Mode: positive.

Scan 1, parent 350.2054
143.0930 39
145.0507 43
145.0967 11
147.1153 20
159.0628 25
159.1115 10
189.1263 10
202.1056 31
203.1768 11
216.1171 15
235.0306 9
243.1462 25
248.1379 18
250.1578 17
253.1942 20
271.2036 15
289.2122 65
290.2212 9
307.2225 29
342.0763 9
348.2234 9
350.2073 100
Ion formula probably C18H28N3O4+. A better scan would help confirm this. Retention 2.7 min.

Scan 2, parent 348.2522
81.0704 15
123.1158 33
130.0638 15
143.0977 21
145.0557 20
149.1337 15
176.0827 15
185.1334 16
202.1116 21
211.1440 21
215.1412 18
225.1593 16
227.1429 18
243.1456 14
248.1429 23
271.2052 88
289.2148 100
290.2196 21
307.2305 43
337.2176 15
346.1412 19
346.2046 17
Ion formula C21H34NO3+; adduct and structure open. Retention 2.7 min.

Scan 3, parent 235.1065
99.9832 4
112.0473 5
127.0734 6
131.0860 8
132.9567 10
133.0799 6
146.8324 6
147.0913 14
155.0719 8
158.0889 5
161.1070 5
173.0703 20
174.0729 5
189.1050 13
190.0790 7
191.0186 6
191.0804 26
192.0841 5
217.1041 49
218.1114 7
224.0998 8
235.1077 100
Ion formula probably C12H15N2O3+. A better scan would help confirm this. Retention 2.8 min.

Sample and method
Organism or sample type: Mus musculus
Instrument: maXis
Health: autism spectrum disorder model
Dataset: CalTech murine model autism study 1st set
